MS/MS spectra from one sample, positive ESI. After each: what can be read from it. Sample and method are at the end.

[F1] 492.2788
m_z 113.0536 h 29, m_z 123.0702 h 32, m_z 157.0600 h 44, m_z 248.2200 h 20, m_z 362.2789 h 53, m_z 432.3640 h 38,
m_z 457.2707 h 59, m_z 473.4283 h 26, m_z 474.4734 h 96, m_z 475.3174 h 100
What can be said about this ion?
Ion formula C23H42NO10+; adduct and structure open. This scan alone may not settle the call. Some main peaks are unassigned, so the spectrum may be mixed. Retention 1.6 min.

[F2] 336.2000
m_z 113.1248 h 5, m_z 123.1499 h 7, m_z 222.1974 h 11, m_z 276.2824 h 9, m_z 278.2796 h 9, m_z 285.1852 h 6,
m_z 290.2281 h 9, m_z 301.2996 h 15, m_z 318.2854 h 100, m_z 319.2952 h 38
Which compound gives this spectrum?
Tentative composition C15H30NO7+. This ion alone may not settle the call. Some main peaks are unassigned, so the spectrum may be mixed. Retention 0.9 min.

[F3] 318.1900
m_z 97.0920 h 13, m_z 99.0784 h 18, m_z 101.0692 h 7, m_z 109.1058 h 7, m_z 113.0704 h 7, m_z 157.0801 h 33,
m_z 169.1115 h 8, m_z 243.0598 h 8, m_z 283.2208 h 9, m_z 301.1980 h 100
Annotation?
Ion formula C15H28NO6+; adduct and structure open. This scan alone may not settle the call. Some main peaks are unassigned, so the spectrum may be mixed. Retention 0.1 min.

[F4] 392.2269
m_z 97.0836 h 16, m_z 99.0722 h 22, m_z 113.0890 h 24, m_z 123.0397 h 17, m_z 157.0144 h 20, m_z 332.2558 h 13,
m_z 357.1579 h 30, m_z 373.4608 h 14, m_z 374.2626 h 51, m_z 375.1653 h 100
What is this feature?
Tentative composition C19H30N5O4+. This scan alone may not settle the call. Some main peaks are unassigned, so the spectrum may be mixed. Retention 1.5 min.

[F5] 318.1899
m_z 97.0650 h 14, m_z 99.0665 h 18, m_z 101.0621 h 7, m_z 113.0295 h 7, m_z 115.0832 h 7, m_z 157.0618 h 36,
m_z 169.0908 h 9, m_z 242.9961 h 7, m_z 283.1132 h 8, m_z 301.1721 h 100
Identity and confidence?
Ion formula C15H28NO6+; adduct and structure open. This scan alone may not settle the call. Some main peaks are unassigned, so the spectrum may be mixed. Retention 0.9 min.

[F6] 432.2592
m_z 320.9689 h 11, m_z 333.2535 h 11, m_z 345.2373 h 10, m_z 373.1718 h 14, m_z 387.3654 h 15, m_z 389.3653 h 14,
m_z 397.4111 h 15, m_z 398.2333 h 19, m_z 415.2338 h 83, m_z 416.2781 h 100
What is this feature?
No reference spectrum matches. No formula scored well. Precursor loses NH3 to 415.2338. Retention 1.8 min.

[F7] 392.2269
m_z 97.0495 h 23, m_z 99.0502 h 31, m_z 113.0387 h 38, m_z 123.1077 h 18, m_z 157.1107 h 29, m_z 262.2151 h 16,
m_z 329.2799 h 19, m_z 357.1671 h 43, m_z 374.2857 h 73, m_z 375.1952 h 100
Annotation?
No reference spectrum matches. No formula scored well. Fragments with one fitting formula: 113.0387 C9H5+. Retention 0.5 min.

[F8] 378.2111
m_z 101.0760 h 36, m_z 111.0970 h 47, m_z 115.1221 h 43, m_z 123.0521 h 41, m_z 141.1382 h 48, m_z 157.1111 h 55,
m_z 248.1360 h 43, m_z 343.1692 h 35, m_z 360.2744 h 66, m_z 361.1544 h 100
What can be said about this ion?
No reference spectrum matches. No formula scored well. Fragments with one fitting formula: 141.1382 C8H17N2+, 115.1221 C6H15N2+. Retention 2.1 min.

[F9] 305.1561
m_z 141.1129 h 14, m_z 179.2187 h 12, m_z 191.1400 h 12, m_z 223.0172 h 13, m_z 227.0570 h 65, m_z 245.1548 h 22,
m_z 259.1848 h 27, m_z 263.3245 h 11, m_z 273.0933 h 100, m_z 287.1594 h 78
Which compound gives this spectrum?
Ion formula C12H26NaO7+; adduct and structure open. This ion alone may not settle the call. Retention 2.6 min.

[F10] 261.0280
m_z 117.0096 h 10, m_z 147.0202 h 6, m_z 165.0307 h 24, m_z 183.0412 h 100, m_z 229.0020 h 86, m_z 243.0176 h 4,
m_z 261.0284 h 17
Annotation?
Likely metal adduct ion. Estimated probability 0.72. Retention 2.5 min.

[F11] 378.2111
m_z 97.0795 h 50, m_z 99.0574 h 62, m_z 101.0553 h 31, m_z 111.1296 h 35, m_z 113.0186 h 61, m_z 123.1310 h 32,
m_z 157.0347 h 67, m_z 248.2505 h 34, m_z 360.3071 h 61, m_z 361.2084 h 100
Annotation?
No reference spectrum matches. No formula scored well. Retention 0.4 min.

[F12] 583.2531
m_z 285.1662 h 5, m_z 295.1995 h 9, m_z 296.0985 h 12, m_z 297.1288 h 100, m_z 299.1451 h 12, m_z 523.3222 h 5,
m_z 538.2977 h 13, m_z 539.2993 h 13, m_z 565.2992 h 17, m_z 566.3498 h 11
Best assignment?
Likely formula C33H34N4O6 ([M+H]+, ion C33H35N4O6+). Retention 2.4 min.

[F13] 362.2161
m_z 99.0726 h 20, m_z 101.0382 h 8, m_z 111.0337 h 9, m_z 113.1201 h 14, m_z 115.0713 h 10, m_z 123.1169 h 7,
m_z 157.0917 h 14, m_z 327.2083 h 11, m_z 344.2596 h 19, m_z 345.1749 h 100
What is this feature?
Ion formula C17H32NO7+; adduct and structure open. This scan alone may not settle the call. Retention 1.5 min.

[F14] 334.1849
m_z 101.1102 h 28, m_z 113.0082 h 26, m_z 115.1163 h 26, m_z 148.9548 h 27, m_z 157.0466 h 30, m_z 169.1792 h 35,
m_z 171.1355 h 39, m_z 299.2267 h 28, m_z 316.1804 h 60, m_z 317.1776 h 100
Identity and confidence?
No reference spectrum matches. No formula scored well. Retention 1.5 min.

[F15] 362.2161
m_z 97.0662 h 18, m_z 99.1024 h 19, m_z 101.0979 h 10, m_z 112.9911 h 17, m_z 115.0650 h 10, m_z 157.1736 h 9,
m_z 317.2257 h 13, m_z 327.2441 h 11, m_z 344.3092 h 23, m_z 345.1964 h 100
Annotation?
Ion formula C17H32NO7+; adduct and structure open. This scan alone may not settle the call. Some main peaks are unassigned, so the spectrum may be mixed. Retention 0.9 min.

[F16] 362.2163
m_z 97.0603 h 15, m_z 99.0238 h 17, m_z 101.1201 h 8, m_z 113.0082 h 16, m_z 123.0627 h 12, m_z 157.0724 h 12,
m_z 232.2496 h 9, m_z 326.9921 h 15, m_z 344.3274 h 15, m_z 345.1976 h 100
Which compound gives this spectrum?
Ion formula C17H32NO7+; adduct and structure open. This scan alone may not settle the call. Some main peaks are unassigned, so the spectrum may be mixed. Retention 0.0 min.

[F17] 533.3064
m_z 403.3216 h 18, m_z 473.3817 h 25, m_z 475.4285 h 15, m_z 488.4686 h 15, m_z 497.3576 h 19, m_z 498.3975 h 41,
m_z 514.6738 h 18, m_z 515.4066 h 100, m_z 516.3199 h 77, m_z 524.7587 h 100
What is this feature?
Tentative composition C30H45O8+. This scan alone may not settle the call. Some main peaks are unassigned, so the spectrum may be mixed. Retention 2.2 min.

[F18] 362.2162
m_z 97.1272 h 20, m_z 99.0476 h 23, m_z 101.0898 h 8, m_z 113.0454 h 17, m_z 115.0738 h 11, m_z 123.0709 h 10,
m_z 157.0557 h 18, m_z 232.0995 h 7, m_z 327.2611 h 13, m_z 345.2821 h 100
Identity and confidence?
Ion formula C17H32NO7+; adduct and structure open. This scan alone may not settle the call. Some main peaks are unassigned, so the spectrum may be mixed. Retention 2.1 min.

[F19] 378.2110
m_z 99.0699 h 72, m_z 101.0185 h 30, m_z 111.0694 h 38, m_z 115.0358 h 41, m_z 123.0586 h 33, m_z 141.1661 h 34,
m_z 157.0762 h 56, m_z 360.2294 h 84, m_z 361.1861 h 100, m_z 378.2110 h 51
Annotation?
Tentative composition C17H32NO8+. This scan alone may not settle the call. Some main peaks are unassigned, so the spectrum may be mixed. Retention 1.4 min.

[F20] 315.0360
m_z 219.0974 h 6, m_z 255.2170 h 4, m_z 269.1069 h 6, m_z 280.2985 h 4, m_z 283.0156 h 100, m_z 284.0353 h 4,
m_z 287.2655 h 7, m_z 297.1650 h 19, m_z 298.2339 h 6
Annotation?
Likely inorganic or metal-containing ion. This scan alone may not settle the call. Estimated probability 0.71. Retention 2.5 min.

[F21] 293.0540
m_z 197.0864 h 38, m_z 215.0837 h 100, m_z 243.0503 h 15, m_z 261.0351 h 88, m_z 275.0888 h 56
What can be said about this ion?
Likely inorganic or metal-containing ion. This scan alone may not settle the call. Estimated probability 0.78. Retention 2.3 min.

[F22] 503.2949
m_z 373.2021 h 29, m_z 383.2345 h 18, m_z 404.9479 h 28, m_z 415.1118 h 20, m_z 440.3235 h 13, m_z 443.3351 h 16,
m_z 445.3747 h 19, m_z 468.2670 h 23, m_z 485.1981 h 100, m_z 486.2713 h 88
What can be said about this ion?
Tentative composition C27H44NaO7+. This scan alone may not settle the call. Retention 0.2 min.

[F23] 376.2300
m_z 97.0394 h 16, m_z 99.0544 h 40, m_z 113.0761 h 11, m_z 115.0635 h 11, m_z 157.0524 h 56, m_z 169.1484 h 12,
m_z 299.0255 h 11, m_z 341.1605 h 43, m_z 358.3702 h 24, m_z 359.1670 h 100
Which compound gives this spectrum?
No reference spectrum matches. No formula scored well. Fragments with one fitting formula: 99.0544 C4H7N2O+, 97.0394 C4H5N2O+. Retention 0.1 min.

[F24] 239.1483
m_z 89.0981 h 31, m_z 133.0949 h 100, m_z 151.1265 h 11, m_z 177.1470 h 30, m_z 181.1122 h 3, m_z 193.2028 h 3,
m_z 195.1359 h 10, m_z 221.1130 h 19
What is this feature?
Ion formula C10H23O6+; adduct and structure open. This scan alone may not settle the call. Some main peaks are unassigned, so the spectrum may be mixed. Retention 2.5 min.

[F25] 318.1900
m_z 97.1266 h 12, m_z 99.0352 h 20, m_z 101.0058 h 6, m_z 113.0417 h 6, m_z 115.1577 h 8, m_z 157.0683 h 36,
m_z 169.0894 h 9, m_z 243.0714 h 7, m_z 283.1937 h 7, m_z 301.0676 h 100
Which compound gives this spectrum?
Ion formula C15H28NO6+; adduct and structure open. This scan alone may not settle the call. Some main peaks are unassigned, so the spectrum may be mixed. Retention 2.1 min.

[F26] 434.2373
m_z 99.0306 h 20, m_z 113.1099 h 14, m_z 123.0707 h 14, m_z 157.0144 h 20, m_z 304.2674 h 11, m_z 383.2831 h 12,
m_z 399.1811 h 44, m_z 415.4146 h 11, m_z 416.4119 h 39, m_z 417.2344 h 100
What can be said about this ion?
Tentative composition C20H36NO9+. This scan alone may not settle the call. Retention 1.0 min.

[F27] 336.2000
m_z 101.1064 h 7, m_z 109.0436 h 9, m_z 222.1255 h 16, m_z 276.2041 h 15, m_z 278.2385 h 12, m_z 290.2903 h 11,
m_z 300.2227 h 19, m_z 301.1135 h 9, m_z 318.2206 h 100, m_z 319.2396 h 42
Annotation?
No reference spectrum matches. No formula scored well. Precursor loses HCl to 300.2227. Fragments with one fitting formula: 101.1064 C5H13N2+. Retention 0.2 min.

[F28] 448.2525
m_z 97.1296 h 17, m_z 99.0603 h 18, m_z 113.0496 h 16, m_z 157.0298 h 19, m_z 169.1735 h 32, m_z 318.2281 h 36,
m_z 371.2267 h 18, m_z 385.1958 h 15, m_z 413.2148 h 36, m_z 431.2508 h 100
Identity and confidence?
Main product ions: 413.2148 C21H33O8+, 371.2267 C16H35O9+. Tentative composition C21H38NO9+. Retention 1.3 min.

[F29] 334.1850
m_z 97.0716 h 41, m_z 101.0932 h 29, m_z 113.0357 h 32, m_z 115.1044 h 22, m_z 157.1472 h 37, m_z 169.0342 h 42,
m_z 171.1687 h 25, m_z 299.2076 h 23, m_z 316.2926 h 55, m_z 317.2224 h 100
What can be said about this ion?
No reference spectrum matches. No formula scored well. Retention 1.9 min.

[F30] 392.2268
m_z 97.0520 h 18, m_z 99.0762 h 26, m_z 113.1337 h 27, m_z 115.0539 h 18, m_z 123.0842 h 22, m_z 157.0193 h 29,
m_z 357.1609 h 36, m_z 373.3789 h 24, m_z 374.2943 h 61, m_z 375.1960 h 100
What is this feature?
Tentative composition C18H34NO8+. This scan alone may not settle the call. Retention 2.1 min.

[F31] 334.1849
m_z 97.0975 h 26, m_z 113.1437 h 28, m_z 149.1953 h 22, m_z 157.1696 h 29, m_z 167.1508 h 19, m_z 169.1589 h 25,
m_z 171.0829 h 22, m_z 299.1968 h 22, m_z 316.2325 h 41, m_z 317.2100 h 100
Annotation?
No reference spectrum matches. No formula scored well. Fragments with one fitting formula: 169.1589 C11H21O+, 157.1696 C9H21N2+. Retention 0.9 min.

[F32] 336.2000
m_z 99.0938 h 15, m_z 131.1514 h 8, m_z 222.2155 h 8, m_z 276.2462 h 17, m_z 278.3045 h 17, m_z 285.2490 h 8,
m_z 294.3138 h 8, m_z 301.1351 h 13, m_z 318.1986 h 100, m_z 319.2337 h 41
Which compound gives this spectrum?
Tentative composition C15H30NO7+. This ion alone may not settle the call. Some main peaks are unassigned, so the spectrum may be mixed. Retention 1.9 min.

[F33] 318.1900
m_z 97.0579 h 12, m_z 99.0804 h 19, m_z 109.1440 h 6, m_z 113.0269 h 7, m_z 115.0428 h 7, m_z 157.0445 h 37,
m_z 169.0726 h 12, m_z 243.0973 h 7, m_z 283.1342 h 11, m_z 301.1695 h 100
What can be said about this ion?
Tentative composition C15H28NO6+. This scan alone may not settle the call. Some main peaks are unassigned, so the spectrum may be mixed. Retention 1.3 min.

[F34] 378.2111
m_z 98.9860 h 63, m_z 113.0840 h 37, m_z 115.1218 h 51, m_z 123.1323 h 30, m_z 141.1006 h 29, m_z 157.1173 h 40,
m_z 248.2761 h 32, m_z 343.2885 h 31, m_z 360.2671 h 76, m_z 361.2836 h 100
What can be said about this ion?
Tentative composition C17H32NO8+. This scan alone may not settle the call. Some main peaks are unassigned, so the spectrum may be mixed. Retention 0.9 min.

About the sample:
Acquired on: LTQ Velos ETD
Study design: Plasma lipidomics (LC-MS/MS) and metabolomics of patients with undiagnosed diseases and their family members, compared with a reference population of healthy individuals. Runs include blanks and NIST plasma and pooled QC samples across batches.
Sample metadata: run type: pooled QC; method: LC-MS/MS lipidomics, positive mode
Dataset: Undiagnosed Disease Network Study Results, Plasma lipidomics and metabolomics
